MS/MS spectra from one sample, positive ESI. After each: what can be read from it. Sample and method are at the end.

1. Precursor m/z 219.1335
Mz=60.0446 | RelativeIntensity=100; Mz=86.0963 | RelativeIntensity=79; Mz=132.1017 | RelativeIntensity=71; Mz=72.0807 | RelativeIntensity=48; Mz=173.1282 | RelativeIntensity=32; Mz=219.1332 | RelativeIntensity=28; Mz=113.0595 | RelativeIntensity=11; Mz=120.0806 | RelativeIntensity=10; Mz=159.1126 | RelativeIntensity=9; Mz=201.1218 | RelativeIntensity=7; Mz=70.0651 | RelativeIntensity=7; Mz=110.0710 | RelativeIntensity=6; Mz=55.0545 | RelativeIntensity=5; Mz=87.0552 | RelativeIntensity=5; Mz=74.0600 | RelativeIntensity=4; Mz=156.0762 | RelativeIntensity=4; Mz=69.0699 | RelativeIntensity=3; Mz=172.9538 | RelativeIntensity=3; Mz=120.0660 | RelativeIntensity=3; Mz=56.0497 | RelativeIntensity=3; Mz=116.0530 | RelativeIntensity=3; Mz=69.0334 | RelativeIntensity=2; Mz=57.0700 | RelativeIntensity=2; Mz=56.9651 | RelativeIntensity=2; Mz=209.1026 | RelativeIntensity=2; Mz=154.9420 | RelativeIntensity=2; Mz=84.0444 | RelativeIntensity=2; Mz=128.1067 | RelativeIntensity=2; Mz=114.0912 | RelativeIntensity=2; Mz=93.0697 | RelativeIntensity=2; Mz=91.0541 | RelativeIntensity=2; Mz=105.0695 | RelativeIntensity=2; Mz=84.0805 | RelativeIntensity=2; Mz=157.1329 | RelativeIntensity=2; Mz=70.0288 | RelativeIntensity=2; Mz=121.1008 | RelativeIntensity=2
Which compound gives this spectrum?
Ion C9H19N2O4+, likely [M+H]+ of C9H18N2O4; structure open. Eluted at 1.2 min.
Peaks:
- 55.0545: C4H7+
- 60.0446: C2H6NO+
- 70.0651: C4H8N+
- 72.0807: C4H10N+
- 74.0600: C3H8NO+
- 86.0963: C5H12N+
- 87.0552: C3H7N2O+
- 113.0595: C6H9O2+
- 120.0806: C8H10N+
- 132.1017: C6H14NO2+
- 159.1126: C7H15N2O2+
- 173.1282: C8H17N2O2+
- 219.1332: C9H19N2O4+ precursor
Ranked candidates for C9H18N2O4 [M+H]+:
- 0.30 Serylleucine, CC(C)CC(NC(=O)C(N)CO)C(=O)O
- 0.13 Ser-Ile, CCC(C)C(NC(=O)C(N)CO)C(=O)O
- 0.57 not listed

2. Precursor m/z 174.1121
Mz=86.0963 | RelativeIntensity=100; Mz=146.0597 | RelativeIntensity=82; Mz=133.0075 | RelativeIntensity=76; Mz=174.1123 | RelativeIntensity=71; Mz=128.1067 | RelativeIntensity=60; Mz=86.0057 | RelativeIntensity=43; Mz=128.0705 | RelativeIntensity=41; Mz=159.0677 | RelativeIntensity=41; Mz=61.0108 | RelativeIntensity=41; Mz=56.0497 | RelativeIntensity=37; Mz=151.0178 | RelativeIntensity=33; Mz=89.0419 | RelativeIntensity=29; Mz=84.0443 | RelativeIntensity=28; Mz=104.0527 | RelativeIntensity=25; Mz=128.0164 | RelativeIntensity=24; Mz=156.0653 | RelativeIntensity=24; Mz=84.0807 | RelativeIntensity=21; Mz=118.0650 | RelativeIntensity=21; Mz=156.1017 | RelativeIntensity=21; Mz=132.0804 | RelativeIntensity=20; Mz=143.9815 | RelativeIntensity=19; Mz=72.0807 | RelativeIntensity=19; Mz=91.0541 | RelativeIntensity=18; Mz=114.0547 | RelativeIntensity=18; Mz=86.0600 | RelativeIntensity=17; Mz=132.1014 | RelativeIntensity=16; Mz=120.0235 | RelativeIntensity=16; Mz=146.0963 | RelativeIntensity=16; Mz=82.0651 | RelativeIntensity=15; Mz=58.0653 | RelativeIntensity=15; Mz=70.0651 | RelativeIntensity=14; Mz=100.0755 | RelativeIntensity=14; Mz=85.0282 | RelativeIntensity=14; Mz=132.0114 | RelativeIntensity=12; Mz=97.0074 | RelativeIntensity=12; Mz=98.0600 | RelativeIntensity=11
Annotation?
Ion C8H16NO3+, likely [M+H]+ of C8H15NO3; structure open. Eluted at 1.2 min.

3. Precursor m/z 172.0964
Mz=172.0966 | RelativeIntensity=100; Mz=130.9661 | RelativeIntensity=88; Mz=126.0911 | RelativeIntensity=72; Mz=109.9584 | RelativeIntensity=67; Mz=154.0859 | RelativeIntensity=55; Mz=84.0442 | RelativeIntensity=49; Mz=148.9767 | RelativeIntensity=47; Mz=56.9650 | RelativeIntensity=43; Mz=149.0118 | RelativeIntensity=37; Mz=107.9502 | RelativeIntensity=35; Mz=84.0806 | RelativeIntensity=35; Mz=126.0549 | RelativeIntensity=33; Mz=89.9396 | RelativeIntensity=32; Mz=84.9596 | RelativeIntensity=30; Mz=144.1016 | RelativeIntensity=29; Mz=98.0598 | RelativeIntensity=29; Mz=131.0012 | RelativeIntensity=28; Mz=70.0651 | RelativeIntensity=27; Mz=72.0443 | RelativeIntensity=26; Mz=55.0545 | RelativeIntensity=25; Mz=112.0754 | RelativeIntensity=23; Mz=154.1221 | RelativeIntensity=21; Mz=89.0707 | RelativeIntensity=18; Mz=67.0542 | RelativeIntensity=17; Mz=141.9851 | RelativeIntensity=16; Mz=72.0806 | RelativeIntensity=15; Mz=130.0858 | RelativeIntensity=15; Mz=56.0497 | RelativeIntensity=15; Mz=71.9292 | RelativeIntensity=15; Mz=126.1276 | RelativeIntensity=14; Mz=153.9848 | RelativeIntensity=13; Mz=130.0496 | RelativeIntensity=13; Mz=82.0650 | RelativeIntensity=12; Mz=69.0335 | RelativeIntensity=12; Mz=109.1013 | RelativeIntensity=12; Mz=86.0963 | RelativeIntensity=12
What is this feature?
Ion C8H14NO3+, likely [M+H]+ of C8H13NO3; structure open. Eluted at 1.2 min.
Peaks:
- 55.0545: C4H7+
- 56.0497: C3H6N+
- 67.0542: C5H7+
- 69.0335: C4H5O+
- 70.0651: C4H8N+
- 72.0443: C3H6NO+
- 72.0806: C4H10N+
- 82.0650: C5H8N+
- 84.0442: C4H6NO+
- 84.0806: C5H10N+
- 86.0963: C5H12N+
- 98.0598: C5H8NO+
- 112.0754: C6H10NO+
- 126.0549: C6H8NO2+
- 126.0911: C7H12NO+
- 130.0496: C5H8NO3+
- 130.0858: C6H12NO2+
- 144.1016: C7H14NO2+
- 154.0859: C8H12NO2+
- 172.0966: C8H14NO3+ precursor

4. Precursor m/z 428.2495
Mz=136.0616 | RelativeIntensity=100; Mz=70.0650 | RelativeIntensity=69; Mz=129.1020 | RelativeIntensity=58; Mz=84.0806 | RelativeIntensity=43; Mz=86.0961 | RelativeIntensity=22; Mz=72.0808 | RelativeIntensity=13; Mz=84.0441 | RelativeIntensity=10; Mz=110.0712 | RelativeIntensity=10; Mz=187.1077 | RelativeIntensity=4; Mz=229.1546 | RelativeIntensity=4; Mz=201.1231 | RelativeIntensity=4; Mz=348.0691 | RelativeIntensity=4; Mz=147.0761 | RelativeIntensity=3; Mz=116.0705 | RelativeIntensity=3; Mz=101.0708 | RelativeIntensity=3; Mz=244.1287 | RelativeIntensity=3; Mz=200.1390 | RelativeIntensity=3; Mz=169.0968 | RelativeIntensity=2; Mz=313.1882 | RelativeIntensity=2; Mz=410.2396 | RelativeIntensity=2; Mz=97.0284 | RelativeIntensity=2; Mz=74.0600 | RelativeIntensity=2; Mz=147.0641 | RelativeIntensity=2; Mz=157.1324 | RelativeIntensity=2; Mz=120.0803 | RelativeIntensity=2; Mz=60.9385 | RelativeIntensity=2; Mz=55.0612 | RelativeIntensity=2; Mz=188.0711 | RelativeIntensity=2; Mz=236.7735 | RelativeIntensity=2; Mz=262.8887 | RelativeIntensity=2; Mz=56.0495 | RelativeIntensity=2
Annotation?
Ion formula probably C19H34N5O6+. This ion alone may not settle the call. Eluted at 1.2 min.
Peaks:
- 70.0650: C4H8N+
- 72.0808: C4H10N+
- 84.0441: C4H6NO+
- 84.0806: C5H10N+
- 86.0961: C5H12N+
- 110.0712: C5H8N3+
- 129.1020: C6H13N2O+
- 136.0616: C5H6N5+
- 187.1077: C8H15N2O3+
- 229.1546: C11H21N2O3+

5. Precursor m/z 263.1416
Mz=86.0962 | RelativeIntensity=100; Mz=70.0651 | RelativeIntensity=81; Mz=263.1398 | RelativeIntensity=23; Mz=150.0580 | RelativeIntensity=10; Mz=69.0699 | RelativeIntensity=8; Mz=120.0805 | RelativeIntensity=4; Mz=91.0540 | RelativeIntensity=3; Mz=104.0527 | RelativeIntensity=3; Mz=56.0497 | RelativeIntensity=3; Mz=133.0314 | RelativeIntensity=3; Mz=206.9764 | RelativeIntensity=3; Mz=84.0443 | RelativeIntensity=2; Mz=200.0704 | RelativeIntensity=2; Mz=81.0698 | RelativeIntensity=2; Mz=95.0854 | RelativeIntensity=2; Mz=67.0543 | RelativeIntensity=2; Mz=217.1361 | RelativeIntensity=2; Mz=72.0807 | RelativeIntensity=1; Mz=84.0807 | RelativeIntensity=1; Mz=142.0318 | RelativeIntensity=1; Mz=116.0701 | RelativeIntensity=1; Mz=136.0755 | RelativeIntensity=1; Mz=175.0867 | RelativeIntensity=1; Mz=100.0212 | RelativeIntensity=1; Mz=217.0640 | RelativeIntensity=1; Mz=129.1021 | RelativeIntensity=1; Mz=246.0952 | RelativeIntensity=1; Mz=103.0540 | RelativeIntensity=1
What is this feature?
Ion C11H23N2O3S+, likely [M+H]+ of C11H22N2O3S; structure open. Class: Carboxylic acids and derivatives. Eluted at 1.2 min.
Peaks:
- 69.0699: C5H9+
- 70.0651: C4H8N+
- 86.0962: C5H12N+
- 120.0805: C8H10N+
- 150.0580: C5H12NO2S+
- 263.1398: C11H23N2O3S+ precursor
Ranked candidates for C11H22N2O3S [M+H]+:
- 0.17 Leu-met, CSCCC(NC(=O)C(N)CC(C)C)C(=O)O
- 0.07 H-Ile-Met-OH, CCC(C)C(N)C(=O)NC(CCSC)C(=O)O
- 0.76 not listed

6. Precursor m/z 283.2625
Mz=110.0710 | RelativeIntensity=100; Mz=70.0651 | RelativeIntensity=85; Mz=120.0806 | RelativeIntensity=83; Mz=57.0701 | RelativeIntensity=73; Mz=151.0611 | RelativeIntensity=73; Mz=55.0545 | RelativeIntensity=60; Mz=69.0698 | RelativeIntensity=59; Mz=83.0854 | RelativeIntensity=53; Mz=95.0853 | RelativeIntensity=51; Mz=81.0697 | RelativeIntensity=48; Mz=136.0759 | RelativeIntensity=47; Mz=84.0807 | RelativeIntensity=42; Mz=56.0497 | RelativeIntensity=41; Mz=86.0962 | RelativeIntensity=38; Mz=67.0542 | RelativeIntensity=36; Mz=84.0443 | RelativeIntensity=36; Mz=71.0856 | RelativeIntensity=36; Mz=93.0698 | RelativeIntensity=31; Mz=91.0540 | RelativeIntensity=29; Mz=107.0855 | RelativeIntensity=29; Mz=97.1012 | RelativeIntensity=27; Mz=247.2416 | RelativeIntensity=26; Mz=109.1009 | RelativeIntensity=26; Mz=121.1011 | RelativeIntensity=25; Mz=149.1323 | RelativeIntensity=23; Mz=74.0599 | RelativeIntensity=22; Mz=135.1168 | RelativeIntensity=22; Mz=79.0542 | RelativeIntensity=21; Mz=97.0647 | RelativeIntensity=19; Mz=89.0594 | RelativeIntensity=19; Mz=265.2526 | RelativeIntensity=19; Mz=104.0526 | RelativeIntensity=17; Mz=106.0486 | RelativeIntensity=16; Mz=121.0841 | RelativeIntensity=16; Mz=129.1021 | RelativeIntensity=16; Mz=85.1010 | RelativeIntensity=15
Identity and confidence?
Mass differences fit H2O to 265.2526, 2 H2O to 247.2416. Fragments with one fitting formula: 109.1009 C8H13+, 97.1012 C7H13+, 97.0647 C6H9O+, 95.0853 C7H11+, 89.0594 C4H9O2+, 85.1010 C6H13+, 83.0854 C6H11+, 81.0697 C6H9+, 79.0542 C6H7+, 74.0599 C3H8NO+, 71.0856 C5H11+, 70.0651 C4H8N+, 69.0698 C5H9+, 67.0542 C5H7+, 57.0701 C4H9+, 56.0497 C3H6N+, 55.0545 C4H7+. Eluted at 1.2 min.

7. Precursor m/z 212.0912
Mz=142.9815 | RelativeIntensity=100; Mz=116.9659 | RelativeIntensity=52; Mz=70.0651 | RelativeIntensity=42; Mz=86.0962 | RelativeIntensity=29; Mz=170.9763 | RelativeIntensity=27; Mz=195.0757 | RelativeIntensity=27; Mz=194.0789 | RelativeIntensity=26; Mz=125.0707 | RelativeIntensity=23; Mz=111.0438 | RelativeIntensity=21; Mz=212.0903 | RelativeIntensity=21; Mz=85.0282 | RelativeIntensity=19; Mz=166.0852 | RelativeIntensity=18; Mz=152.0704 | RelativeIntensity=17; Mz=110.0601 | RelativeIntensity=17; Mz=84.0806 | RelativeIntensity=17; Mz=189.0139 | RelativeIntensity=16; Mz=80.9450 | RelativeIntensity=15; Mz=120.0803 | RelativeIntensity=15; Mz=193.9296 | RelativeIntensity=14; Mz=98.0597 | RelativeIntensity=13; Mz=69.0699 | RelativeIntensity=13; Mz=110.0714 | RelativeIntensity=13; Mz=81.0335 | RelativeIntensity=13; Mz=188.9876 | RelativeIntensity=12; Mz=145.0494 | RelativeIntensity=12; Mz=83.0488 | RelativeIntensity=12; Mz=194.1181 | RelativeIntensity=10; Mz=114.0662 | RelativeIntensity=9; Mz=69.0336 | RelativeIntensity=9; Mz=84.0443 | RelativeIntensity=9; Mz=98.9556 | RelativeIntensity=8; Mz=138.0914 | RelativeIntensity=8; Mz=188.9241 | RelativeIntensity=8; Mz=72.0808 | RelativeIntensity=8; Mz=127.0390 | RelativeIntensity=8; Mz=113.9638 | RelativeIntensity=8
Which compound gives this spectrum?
Ion formula probably C10H14NO4+. This scan alone may not settle the call. Eluted at 1.3 min.

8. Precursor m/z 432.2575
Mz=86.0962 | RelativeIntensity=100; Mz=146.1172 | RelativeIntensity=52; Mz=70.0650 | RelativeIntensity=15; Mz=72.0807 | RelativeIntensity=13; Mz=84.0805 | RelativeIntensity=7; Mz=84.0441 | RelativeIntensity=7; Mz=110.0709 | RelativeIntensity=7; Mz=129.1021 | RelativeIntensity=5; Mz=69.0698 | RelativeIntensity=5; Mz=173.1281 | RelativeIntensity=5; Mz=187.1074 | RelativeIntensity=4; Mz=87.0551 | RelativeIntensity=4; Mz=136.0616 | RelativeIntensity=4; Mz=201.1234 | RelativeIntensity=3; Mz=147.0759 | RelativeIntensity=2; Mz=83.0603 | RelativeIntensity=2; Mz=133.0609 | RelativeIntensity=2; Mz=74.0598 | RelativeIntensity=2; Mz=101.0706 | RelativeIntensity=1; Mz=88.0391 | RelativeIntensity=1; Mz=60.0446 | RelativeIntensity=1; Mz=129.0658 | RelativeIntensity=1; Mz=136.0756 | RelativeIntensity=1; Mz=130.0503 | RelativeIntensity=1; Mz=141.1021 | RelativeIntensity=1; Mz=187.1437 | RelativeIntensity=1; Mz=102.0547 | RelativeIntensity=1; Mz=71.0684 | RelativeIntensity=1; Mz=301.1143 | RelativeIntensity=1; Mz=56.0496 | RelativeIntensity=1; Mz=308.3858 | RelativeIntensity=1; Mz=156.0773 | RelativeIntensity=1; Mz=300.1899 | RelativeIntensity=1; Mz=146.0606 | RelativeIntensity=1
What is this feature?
Fragments with one fitting formula: 146.1172 C7H16NO2+, 110.0709 C5H8N3+, 86.0962 C5H12N+, 84.0805 C5H10N+, 84.0441 C4H6NO+, 72.0807 C4H10N+, 70.0650 C4H8N+. Eluted at 1.3 min.

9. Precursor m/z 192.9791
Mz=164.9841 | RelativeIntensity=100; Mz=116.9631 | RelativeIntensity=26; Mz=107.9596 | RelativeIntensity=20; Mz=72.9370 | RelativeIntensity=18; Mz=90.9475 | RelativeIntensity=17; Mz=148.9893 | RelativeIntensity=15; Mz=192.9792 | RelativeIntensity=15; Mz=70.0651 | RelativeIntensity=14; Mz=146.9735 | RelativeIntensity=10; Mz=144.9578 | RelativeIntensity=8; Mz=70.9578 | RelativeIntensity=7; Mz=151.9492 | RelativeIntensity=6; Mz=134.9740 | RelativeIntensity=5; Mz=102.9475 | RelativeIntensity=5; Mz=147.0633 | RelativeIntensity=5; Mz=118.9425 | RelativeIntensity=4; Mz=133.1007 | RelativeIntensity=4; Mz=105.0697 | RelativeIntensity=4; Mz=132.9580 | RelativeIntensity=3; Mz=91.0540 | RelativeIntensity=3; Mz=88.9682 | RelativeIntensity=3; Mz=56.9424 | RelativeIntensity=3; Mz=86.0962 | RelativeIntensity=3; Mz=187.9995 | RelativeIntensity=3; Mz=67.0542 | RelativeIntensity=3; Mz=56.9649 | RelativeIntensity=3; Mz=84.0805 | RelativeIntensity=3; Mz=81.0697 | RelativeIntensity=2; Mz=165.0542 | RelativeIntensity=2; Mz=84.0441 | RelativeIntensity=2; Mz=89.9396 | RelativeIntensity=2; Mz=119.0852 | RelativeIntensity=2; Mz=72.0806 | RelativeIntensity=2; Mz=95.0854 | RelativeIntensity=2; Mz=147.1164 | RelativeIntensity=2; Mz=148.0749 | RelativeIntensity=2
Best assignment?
Probably not a sample metabolite as such: iron adduct ion, FeC4H9O5+. Eluted at 1.3 min.

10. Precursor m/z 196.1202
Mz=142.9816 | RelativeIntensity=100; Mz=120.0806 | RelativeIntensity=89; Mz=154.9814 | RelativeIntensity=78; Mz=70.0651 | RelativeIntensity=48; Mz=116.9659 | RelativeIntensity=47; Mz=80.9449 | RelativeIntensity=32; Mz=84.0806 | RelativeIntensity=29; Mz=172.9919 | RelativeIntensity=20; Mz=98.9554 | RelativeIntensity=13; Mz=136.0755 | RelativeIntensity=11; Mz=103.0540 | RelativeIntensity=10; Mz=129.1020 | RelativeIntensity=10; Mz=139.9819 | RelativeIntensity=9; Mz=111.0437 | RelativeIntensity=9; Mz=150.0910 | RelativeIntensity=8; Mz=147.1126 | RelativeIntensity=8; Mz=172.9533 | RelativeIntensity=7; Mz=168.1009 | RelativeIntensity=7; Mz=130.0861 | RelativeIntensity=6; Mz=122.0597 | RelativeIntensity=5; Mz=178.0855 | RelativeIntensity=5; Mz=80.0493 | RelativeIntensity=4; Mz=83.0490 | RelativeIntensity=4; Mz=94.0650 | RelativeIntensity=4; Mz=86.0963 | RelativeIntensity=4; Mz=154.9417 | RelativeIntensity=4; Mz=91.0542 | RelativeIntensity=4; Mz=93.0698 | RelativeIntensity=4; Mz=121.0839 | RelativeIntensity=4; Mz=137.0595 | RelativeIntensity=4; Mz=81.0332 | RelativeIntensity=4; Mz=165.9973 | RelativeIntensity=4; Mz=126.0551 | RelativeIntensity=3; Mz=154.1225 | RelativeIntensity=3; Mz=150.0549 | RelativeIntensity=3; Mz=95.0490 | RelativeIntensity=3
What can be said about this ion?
Fragments with one fitting formula: 150.0910 C9H12NO+, 136.0755 C8H10NO+, 130.0861 C6H12NO2+, 129.1020 C6H13N2O+, 122.0597 C7H8NO+, 120.0806 C8H10N+. Eluted at 1.3 min.

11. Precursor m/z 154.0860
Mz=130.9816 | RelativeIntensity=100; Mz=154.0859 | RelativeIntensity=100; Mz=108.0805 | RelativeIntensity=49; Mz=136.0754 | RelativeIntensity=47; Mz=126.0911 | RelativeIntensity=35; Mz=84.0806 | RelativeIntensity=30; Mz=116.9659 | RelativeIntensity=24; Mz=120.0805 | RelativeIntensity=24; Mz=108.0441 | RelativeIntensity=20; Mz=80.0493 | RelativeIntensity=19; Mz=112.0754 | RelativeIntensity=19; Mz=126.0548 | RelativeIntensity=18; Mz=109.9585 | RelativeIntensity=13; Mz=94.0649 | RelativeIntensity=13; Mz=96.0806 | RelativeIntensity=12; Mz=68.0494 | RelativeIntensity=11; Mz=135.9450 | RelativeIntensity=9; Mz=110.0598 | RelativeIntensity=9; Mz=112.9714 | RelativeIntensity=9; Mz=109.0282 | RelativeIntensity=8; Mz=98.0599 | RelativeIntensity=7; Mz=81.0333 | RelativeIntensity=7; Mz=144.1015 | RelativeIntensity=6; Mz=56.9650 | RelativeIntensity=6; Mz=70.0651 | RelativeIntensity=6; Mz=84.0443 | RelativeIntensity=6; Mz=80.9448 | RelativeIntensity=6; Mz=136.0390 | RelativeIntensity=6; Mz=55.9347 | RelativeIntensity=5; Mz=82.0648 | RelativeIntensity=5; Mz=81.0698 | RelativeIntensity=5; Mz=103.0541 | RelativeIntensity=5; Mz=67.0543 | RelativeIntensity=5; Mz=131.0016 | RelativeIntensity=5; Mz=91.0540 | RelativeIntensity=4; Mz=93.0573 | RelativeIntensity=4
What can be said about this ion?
Composition C8H12NO2+; not identified further. Eluted at 1.3 min.
Peaks:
- 67.0543: C5H7+
- 68.0494: C4H6N+
- 70.0651: C4H8N+
- 80.0493: C5H6N+
- 81.0333: C5H5O+
- 81.0698: C6H9+
- 82.0648: C5H8N+
- 84.0443: C4H6NO+
- 84.0806: C5H10N+
- 91.0540: C7H7+
- 94.0649: C6H8N+
- 96.0806: C6H10N+
- 98.0599: C5H8NO+
- 108.0441: C6H6NO+
- 108.0805: C7H10N+
- 109.0282: C6H5O2+
- 110.0598: C6H8NO+
- 112.0754: C6H10NO+
- 126.0548: C6H8NO2+
- 126.0911: C7H12NO+
- 136.0754: C8H10NO+
- 154.0859: C8H12NO2+ precursor
Ranked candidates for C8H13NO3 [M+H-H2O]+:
- 0.10 4-oxo-4-pyrrolidin-2-ylbutanoic acid, O=C(O)CCC(=O)C1CCCN1
- 0.90 not listed

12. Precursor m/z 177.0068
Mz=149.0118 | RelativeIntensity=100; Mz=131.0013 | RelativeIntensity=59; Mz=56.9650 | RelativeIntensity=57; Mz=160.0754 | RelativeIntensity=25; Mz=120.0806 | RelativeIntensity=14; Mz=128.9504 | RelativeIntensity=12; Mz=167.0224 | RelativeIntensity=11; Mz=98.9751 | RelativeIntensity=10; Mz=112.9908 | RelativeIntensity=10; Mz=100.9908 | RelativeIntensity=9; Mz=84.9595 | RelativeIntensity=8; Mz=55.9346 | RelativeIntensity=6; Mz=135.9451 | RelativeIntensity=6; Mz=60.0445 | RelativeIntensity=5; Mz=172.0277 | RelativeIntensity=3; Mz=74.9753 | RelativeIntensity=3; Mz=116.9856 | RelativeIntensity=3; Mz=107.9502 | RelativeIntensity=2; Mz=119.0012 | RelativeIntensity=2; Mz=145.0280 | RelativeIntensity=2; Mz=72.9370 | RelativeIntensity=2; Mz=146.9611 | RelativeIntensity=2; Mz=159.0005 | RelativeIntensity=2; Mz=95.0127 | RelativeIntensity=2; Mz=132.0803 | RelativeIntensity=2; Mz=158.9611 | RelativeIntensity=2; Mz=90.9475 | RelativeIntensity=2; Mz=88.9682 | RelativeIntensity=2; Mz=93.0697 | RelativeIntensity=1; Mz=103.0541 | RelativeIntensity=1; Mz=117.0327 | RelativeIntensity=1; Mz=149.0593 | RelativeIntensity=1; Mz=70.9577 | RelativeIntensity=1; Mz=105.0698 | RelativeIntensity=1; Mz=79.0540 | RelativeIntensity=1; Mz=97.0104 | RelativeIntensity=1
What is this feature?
Probably not a sample metabolite as such: calcium adduct ion, CaC4H9O5+. Eluted at 1.3 min.

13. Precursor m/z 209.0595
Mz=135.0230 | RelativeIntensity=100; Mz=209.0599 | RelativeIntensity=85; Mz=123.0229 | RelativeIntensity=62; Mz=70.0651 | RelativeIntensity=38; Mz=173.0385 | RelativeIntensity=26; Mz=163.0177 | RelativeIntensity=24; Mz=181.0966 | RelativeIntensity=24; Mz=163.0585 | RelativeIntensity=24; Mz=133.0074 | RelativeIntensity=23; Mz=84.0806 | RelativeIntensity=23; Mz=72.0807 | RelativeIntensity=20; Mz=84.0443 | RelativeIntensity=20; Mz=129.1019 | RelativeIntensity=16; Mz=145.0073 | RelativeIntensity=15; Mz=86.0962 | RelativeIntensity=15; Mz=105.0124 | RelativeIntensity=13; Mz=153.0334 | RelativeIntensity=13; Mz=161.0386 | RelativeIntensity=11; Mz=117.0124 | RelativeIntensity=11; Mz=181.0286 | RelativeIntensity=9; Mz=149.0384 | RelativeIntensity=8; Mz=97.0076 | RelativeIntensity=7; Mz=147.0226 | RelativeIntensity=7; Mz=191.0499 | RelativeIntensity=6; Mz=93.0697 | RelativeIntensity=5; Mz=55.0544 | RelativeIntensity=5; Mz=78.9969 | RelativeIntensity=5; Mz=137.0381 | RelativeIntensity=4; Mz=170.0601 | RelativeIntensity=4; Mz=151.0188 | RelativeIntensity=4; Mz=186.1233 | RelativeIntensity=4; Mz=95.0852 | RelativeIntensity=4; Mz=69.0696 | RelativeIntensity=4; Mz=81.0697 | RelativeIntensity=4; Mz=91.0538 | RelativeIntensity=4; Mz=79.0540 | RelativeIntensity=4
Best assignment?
Mass differences fit 2 H2O to 173.0385, C2H6O to 163.0177, SO3 to 129.1019. Fragments with one fitting formula: 129.1019 C6H13N2O+, 86.0962 C5H12N+, 84.0806 C5H10N+, 84.0443 C4H6NO+, 72.0807 C4H10N+, 70.0651 C4H8N+, 55.0544 C4H7+. Eluted at 1.3 min.

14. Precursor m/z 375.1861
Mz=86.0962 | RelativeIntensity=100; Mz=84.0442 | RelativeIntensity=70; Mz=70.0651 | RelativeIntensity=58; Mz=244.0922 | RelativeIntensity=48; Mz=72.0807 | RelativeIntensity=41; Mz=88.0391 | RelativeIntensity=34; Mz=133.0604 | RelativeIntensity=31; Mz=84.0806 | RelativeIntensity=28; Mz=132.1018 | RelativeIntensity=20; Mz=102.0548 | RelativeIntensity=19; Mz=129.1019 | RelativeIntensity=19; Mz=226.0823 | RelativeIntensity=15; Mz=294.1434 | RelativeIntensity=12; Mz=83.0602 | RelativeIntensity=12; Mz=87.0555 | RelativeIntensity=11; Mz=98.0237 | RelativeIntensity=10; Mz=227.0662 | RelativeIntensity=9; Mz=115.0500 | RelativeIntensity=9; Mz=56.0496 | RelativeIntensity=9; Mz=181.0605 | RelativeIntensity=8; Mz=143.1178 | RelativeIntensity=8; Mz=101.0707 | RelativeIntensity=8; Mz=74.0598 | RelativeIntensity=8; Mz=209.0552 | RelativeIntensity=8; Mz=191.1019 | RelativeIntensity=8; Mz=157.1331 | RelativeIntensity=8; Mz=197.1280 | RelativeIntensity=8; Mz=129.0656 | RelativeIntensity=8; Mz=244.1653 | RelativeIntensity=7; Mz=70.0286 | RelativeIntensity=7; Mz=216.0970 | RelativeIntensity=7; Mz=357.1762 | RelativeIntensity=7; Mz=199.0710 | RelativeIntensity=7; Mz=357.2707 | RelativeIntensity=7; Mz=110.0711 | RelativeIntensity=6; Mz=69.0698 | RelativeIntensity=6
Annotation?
[M+H]+ of C15H26N4O7; a weak lead is Asn-Glu-Ile, CCC(C)C(NC(=O)C(CCC(=O)O)NC(=O)C(N)CC(N)=O)C(=O)O or something close to it. Class: Polypeptides. Eluted at 1.3 min.
Peaks:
- 56.0496: C3H6N+
- 69.0698: C5H9+
- 70.0286: C3H4NO+
- 70.0651: C4H8N+
- 72.0807: C4H10N+
- 74.0598: C3H8NO+
- 83.0602: C4H7N2+
- 84.0442: C4H6NO+
- 84.0806: C5H10N+
- 86.0962: C5H12N+
- 87.0555: C3H7N2O+
- 88.0391: C3H6NO2+
- 98.0237: C4H4NO2+
- 101.0707: C4H9N2O+
- 102.0548: C4H8NO2+
- 110.0711: C5H8N3+
- 115.0500: C4H7N2O2+
- 129.0656: C5H9N2O2+
- 129.1019: C6H13N2O+
- 132.1018: C6H14NO2+
- 133.0604: C4H9N2O3+
- 143.1178: C7H15N2O+
- 157.1331: C8H17N2O+
- 181.0605: C8H9N2O3+
- 191.1019: C7H15N2O4+
- 197.1280: C10H17N2O2+
- 199.0710: C8H11N2O4+
- 216.0970: C8H14N3O4+
- 226.0823: C9H12N3O4+
- 227.0662: C9H11N2O5+
- 244.0922: C9H14N3O5+
- 244.1653: C11H22N3O3+
- 294.1434: C14H20N3O4+
- 357.1762: C15H25N4O6+
Ranked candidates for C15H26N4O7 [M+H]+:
- 0.34 Asn-Glu-Ile, CCC(C)C(NC(=O)C(CCC(=O)O)NC(=O)C(N)CC(N)=O)C(=O)O
- 0.03 Asn-Glu-Leu, CC(C)CC(NC(=O)C(CCC(=O)O)NC(=O)C(N)CC(N)=O)C(=O)O
- 0.63 not listed

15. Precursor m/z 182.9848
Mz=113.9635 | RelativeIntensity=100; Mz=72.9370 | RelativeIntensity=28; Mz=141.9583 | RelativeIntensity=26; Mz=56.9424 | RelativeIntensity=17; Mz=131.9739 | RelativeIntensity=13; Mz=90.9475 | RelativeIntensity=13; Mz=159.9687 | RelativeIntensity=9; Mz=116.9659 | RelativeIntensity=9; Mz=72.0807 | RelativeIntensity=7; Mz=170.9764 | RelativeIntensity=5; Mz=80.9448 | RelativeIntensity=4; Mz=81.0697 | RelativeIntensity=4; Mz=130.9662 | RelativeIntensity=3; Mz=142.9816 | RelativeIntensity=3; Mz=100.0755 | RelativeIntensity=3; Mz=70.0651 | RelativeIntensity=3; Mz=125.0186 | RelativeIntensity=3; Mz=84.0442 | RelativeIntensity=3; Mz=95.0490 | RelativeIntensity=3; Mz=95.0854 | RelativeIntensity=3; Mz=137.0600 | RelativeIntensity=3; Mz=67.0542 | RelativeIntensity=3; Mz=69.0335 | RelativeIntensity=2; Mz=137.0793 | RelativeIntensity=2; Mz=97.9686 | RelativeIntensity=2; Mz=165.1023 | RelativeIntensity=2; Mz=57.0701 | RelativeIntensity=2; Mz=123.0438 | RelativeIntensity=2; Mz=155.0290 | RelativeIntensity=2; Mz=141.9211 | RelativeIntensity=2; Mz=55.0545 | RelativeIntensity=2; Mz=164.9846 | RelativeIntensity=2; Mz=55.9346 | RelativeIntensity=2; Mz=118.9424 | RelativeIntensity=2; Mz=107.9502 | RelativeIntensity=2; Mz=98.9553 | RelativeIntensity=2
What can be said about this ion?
Likely inorganic or metal-containing ion. Eluted at 1.4 min.

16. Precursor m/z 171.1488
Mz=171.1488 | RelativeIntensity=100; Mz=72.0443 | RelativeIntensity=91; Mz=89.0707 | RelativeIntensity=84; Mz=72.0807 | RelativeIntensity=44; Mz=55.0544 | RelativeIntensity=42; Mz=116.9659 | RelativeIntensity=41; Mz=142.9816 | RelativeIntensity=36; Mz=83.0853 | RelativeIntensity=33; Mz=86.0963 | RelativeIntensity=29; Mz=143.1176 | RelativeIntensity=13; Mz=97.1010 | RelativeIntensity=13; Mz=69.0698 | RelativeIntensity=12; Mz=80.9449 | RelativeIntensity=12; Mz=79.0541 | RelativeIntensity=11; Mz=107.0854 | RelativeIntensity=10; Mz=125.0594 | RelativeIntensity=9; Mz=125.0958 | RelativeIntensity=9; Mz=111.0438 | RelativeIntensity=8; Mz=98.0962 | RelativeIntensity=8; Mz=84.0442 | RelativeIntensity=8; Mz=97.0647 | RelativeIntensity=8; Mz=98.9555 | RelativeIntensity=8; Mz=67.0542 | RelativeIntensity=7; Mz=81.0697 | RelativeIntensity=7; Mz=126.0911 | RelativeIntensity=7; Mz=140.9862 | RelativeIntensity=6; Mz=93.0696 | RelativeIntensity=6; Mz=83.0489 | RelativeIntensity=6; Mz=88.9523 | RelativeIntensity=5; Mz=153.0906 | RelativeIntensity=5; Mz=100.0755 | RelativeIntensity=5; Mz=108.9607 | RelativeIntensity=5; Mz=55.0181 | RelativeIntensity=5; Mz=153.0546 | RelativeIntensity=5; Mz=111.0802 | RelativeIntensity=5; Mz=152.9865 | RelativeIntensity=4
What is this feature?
Ion C9H19N2O+, likely [M+H]+ of C9H18N2O; structure open. Eluted at 1.4 min.
Peaks:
- 55.0181: C3H3O+
- 55.0544: C4H7+
- 67.0542: C5H7+
- 69.0698: C5H9+
- 72.0443: C3H6NO+
- 72.0807: C4H10N+
- 79.0541: C6H7+
- 81.0697: C6H9+
- 83.0489: C5H7O+
- 83.0853: C6H11+
- 84.0442: C4H6NO+
- 86.0963: C5H12N+
- 89.0707: C3H9N2O+
- 93.0696: C7H9+
- 97.0647: C6H9O+
- 97.1010: C7H13+
- 98.0962: C6H12N+
- 100.0755: C5H10NO+
- 107.0854: C8H11+
- 111.0802: C7H11O+
- 125.0958: C8H13O+
- 126.0911: C7H12NO+
- 143.1176: C7H15N2O+
- 171.1488: C9H19N2O+ precursor
Ranked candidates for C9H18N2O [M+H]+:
- 0.34 3-Cyclohexyl-1,1-dimethylurea, CN(C)C(=O)NC1CCCCC1
- 0.66 not listed

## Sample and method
Organism: Mus musculus
Mass spectrometer: Q Exactive
Stomach position: left
Time: 89 days
Material: stomach tissue
Method: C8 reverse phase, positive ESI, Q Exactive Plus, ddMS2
Health: Chagas disease (infected)
Dataset: Mice GIMap Stomach Positive
Accession: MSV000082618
